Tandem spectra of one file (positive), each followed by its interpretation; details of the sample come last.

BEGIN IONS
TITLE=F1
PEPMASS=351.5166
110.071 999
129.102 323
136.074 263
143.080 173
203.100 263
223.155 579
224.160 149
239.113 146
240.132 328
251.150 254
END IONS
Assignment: Low-mass fragments fit 129.102 C6H13N2O+. Retention 199 s.

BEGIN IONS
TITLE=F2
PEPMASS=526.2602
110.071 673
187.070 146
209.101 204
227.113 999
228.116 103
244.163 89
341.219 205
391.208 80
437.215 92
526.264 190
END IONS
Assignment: [M+H]+ of C22H35N7O8; a weak lead is CC(C)CC(NC(=O)CNC(=O)C(N)CCC(=O)O)C(=O)NC(Cc1cnc[nH]1)C(=O)NC(C)C(=O)O or something close to it. Retention 157 s.
Assigned peaks: m/z 110.071 C5H8N3+ | m/z 187.070 C7H11N2O4+ | m/z 209.101 C8H17O6+ | m/z 227.113 C9H15N4O3+ | m/z 391.208 C18H27N6O4+ | m/z 526.264 precursor
Structure candidates for C22H35N7O8 [M+H]+, most likely first: CC(C)CC(NC(=O)CNC(=O)C(N)CCC(=O)O)C(=O)NC(Cc1cnc[nH]1)C(=O)NC(C)C(=O)O: 0.24 | CCC(C)C(NC(=O)CNC(=O)C(N)CCC(=O)O)C(=O)NC(Cc1cnc[nH]1)C(=O)NC(C)C(=O)O (in silico): 0.03 | none of these: 0.73

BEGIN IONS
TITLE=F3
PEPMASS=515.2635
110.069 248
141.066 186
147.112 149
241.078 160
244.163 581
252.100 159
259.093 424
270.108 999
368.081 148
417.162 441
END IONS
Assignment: Low-mass fragments fit 147.112 C6H15N2O2+, 141.066 C6H9N2O2+. Retention 167 s.

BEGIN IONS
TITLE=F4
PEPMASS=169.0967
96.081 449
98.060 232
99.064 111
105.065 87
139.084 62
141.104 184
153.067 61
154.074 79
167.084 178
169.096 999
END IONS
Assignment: Ion formula C8H13N2O2+; adduct and structure open. This scan alone may not settle the call. Retention 184 s.

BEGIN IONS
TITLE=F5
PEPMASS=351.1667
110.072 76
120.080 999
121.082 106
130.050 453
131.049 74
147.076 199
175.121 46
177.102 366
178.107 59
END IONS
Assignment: [M+H]+ of C16H22N4O5; a weak lead is Gly-Phe-Gln, NCC(=O)NC(Cc1ccccc1)C(=O)NC(CCC(N)=O)C(=O)O or something close to it. Retention 165 s.
Assigned peaks: m/z 110.072 C5H8N3+ | m/z 120.080 C8H10N+ | m/z 130.050 C5H8NO3+ | m/z 131.049 C9H7O+ | m/z 147.076 C5H11N2O3+ | m/z 177.102 C10H13N2O+
Structure candidates for C16H22N4O5 [M+H]+, most likely first: Gly-Phe-Gln, NCC(=O)NC(Cc1ccccc1)C(=O)NC(CCC(N)=O)C(=O)O: 0.68 | none of these: 0.32

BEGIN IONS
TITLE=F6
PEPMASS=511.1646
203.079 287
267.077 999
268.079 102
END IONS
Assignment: Best ion formula, uncertain: C20H32N4NaO6S2+. Retention 174 s.
Assigned peaks: m/z 203.079 C9H12N2NaO2+

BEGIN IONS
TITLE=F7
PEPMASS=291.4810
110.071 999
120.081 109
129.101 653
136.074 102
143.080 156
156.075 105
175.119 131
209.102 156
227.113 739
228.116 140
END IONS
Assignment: Not annotated. Retention 209 s.

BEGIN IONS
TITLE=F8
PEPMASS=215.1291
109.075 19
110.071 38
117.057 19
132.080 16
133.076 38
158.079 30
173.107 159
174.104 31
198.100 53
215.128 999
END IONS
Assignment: Best ion formula, uncertain: C12H15N4+. Retention 158 s.
Assigned peaks: m/z 109.075 C6H9N2+ | m/z 110.071 C5H8N3+ | m/z 117.057 C8H7N+• | m/z 132.080 C9H10N+ loss of C3H5N3 | m/z 133.076 C8H9N2+ loss of C4H6N2 | m/z 173.107 C11H13N2+ loss of CH2N2 | m/z 215.128 precursor

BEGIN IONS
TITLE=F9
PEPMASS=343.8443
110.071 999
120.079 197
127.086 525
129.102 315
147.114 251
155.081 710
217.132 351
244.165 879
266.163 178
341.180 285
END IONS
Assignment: Low-mass fragments fit 129.102 C6H13N2O+, 127.086 C6H11N2O+. Retention 204 s.

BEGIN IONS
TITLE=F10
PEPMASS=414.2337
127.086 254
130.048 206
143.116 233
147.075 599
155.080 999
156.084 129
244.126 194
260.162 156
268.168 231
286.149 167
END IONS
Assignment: [M+H]+ of C18H31N5O6; a weak lead is CC(C)CC(NC(=O)CNC(=O)C1CCCN1)C(=O)NC(CCC(N)=O)C(=O)O or something close to it. Likely class: Polypeptides. Retention 193 s.
Assigned peaks: m/z 127.086 C6H11N2O+ | m/z 147.075 C5H11N2O3+ | m/z 155.080 C7H11N2O2+ | m/z 260.162 C14H20N4O+• | m/z 268.168 C16H20N4+• | m/z 286.149 C11H20N5O4+
Structure candidates for C18H31N5O6 [M+H]+, most likely first: CC(C)CC(NC(=O)CNC(=O)C1CCCN1)C(=O)NC(CCC(N)=O)C(=O)O: 0.19 | CCC(C)C(NC(=O)CNC(=O)C1CCCN1)C(=O)NC(CCC(N)=O)C(=O)O (in silico): 0.05 | none of these: 0.76

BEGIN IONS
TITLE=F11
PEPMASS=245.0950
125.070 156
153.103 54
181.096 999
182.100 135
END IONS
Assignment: [M+H]+ of C10H16N2O3S; a weak lead is Cyclo(L-Pro-OMet), C[S+]([O-])CCC1NC(=O)C2CCCN2C1=O or something close to it. Likely class: Carboxylic acids and derivatives. Retention 171 s.
Assigned peaks: m/z 125.070 C6H9N2O+ | m/z 153.103 C8H13N2O+ loss of C2H4O2S | m/z 181.096 C9H13N2O2+ loss of CH4OS
Structure candidates for C10H16N2O3S [M+H]+, most likely first: Cyclo(L-Pro-OMet), C[S+]([O-])CCC1NC(=O)C2CCCN2C1=O: 0.63 | none of these: 0.37

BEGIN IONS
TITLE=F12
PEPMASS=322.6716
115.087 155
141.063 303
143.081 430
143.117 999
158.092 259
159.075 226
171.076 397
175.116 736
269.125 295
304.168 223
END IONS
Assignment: Not annotated. Retention 146 s.

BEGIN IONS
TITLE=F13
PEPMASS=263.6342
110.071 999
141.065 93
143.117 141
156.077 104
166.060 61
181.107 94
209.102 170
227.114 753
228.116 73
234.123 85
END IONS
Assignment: Not annotated. Retention 157 s.

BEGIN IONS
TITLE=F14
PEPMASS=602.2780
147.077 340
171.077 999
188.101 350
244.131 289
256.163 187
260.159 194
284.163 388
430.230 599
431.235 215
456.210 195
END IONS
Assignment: Ion C24H40N7O11+, likely [M+H]+ of C24H39N7O11; structure open. Likely class: Carboxylic acids and derivatives. Retention 187 s.
Assigned peaks: m/z 256.163 C10H20N6O2+• | m/z 260.159 C11H22N3O4+ | m/z 284.163 C18H22NO2+

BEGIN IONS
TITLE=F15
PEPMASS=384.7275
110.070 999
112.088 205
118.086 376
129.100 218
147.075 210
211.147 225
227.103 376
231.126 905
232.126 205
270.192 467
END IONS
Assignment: Low-mass fragments fit 147.075 C5H11N2O3+, 118.086 C5H12NO2+, 110.070 C5H8N3+. Commonly read as 110.070 (histidine immonium), though other structures fit. Retention 192 s.

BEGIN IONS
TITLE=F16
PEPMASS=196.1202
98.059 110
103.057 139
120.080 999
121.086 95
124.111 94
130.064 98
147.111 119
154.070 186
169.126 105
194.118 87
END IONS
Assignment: Low-mass fragments fit 124.111 C8H14N+, 120.080 C8H10N+. Commonly read as 120.080 (phenylalanine immonium), though other structures fit. Retention 169 s.

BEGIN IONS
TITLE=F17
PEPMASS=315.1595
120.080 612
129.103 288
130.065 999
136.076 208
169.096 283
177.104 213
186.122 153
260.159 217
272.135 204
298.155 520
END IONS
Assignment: Low-mass fragments fit 130.065 C9H8N+, 120.080 C8H10N+. Commonly read as 130.065 (indole methylene), 120.080 (phenylalanine immonium), though other structures fit. Retention 208 s.

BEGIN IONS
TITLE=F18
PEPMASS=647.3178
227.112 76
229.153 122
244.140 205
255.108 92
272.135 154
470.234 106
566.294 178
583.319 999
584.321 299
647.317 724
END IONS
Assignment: Best ion formula, uncertain: C26H47N8O9S+. Retention 204 s.

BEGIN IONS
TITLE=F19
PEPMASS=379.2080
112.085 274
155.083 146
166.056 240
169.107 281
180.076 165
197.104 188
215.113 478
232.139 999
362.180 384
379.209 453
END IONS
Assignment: [M+H]+ of C17H26N6O4; a weak lead is Arg-Gly-Phe, NC(N)=NCCCC(N)C(=O)NCC(=O)NC(Cc1ccccc1)C(=O)O or something close to it. Likely class: Polypeptides. Retention 137 s.
Assigned peaks: m/z 180.076 C8H10N3O2+ | m/z 197.104 C10H15NO3+• | m/z 215.113 C8H15N4O3+ | m/z 232.139 C8H18N5O3+ | m/z 362.180 C17H24N5O4+ loss of NH3 | m/z 379.209 precursor
Structure candidates for C17H26N6O4 [M+H]+, most likely first: Arg-Gly-Phe, NC(N)=NCCCC(N)C(=O)NCC(=O)NC(Cc1ccccc1)C(=O)O: 0.67 | none of these: 0.33

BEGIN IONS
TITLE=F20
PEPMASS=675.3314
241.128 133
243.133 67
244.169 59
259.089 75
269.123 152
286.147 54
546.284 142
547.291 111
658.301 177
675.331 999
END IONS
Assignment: Best ion formula, uncertain: C27H47N8O12+. This scan alone may not settle the call. Retention 133 s.
Assigned peaks: m/z 244.169 C16H22NO+ | m/z 547.291 C19H43N6O12+ | m/z 658.301 C27H44N7O12+ loss of NH3 | m/z 675.331 precursor
Structure candidates for C27H46N8O12 [M+H]+, most likely first: CC(C)CC(NC(=O)C(CCC(=O)O)NC(=O)C(N)CCCN=C(N)N)C(=O)NC(CCC(=O)O)C(=O)NC(CCC(=O)O)C(=O)O: 0.10 | CCC(C)C(NC(=O)C(CCC(=O)O)NC(=O)C(N)CCCNC(=N)N)C(=O)NC(CCC(=O)O)C(=O)NC(CCC(=O)O)C(=O)O (in silico): 0.03 | none of these: 0.87

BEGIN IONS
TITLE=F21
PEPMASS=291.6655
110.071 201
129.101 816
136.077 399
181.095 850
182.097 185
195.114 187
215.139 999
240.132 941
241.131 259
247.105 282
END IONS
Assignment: Unknown. Retention 185 s.

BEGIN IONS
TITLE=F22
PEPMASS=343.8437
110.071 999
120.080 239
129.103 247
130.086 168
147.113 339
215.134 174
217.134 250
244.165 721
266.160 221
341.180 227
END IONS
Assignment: Low-mass fragments fit 130.086 C6H12NO2+, 110.071 C5H8N3+. Commonly read as 110.071 (histidine immonium), though other structures fit. Retention 162 s.

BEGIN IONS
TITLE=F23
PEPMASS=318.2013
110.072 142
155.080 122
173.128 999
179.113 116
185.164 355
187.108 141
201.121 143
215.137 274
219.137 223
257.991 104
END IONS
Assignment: Ion C14H28N3O5+, likely [M+H]+ of C14H27N3O5; structure open. This scan alone may not settle the call. Retention 136 s.
Assigned peaks: m/z 110.072 C5H8N3+ | m/z 173.128 C8H17N2O2+ | m/z 185.164 C10H21N2O+ | m/z 187.108 C8H15N2O3+ | m/z 215.137 C10H19N2O3+

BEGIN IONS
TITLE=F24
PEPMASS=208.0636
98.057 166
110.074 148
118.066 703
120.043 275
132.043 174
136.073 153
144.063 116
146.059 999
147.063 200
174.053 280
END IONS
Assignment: Ion formula C7H14NO4S+; adduct and structure open. This scan alone may not settle the call. Some main peaks are unassigned, so the spectrum may be mixed. Retention 159 s.

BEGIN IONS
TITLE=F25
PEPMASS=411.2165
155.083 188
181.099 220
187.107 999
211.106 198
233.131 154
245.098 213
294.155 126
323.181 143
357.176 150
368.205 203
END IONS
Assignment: Not annotated. Retention 151 s.

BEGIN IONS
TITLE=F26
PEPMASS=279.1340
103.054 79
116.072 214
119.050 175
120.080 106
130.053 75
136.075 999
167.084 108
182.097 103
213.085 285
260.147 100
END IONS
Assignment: Ion C14H19N2O4+, likely [M+H]+ of C14H18N2O4; structure open. Likely class: Carboxylic acids and derivatives. This scan alone may not settle the call. Retention 177 s.
Assigned peaks: m/z 103.054 C8H7+ | m/z 120.080 C8H10N+ | m/z 136.075 C8H10NO+ | m/z 167.084 C13H11+

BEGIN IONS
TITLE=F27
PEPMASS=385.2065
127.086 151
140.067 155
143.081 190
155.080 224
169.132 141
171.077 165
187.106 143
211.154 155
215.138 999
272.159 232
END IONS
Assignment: Best ion formula, uncertain: C17H29N4O6+. Retention 170 s.
Assigned peaks: m/z 127.086 C6H11N2O+ | m/z 143.081 C6H11N2O2+ | m/z 169.132 C9H17N2O+ | m/z 211.154 C10H19N4O+ | m/z 215.138 C10H19N2O3+ | m/z 272.159 C12H22N3O4+

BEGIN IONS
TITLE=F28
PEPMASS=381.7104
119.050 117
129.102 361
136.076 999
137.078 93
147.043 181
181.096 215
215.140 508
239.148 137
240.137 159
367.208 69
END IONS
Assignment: Low-mass fragments fit 136.076 C8H10NO+, 129.102 C6H13N2O+. Commonly read as 136.076 (tyrosine immonium), though other structures fit. Retention 149 s.

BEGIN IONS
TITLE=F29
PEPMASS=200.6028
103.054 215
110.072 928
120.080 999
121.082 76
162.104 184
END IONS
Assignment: Unassigned. Retention 207 s.

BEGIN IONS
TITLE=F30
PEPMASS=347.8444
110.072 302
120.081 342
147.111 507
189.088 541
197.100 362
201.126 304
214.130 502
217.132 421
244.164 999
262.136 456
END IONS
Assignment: No confident match or formula. Retention 201 s.

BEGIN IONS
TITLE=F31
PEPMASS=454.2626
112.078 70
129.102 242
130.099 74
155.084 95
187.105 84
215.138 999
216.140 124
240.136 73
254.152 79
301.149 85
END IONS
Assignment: Ion C21H36N5O6+, likely [M+H]+ of C21H35N5O6; structure open. Likely class: Polypeptides. This scan alone may not settle the call. Retention 190 s.
Assigned peaks: m/z 129.102 C6H13N2O+ | m/z 155.084 C12H11+ | m/z 215.138 C10H19N2O3+ | m/z 301.149 C12H21N4O5+
Structure candidates for C21H35N5O6 [M+H]+, most likely first: CC(C)C(NC(=O)C1CCCN1C(=O)C(CCCCN)NC(=O)C1CCC(=O)N1)C(=O)O (in silico): 0.18 | none of these: 0.82

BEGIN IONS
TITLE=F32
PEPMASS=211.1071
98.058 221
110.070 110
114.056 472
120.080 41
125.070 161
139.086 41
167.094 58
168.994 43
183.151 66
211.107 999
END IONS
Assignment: Best ion formula, uncertain: C10H15N2O3+. This scan alone may not settle the call. Retention 171 s.

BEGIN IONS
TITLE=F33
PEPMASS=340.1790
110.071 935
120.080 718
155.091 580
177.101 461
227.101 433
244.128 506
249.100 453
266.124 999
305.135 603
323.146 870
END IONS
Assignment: Low-mass fragments fit 120.080 C8H10N+, 110.071 C5H8N3+. Commonly read as 120.080 (phenylalanine immonium), 110.071 (histidine immonium), though other structures fit. Retention 207 s.

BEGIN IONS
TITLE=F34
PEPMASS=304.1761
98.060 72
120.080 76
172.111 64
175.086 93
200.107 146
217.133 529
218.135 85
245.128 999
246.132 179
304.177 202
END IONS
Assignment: [M+H]+ of C15H21N5O2; probably N=C(N)NCCCC1NC(=O)C(Cc2ccccc2)NC1=O or a near isomer. Likely class: Carboxylic acids and derivatives. Retention 206 s.
Assigned peaks: m/z 98.060 C5H8NO+ | m/z 120.080 C8H10N+ | m/z 172.111 C12H14N+ | m/z 175.086 C10H11N2O+ | m/z 200.107 C13H14NO+ | m/z 217.133 C13H17N2O+ loss of C2H5N3O | m/z 245.128 C14H17N2O2+ loss of CH5N3 | m/z 304.177 precursor
Structure candidates for C15H21N5O2 [M+H]+, most likely first: N=C(N)NCCCC1NC(=O)C(Cc2ccccc2)NC1=O: 0.75 | none of these: 0.25

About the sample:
Species: Staphylococcus aureus
Acquired on: maXis
This injection: setting: anaerobic culture; strain: JE2; method: C18 reversed phase, ESI positive, maXis Q-TOF; material: culture supernatant XAD16 extract; medium: BHI liquid medium; treatment: monoculture
Title: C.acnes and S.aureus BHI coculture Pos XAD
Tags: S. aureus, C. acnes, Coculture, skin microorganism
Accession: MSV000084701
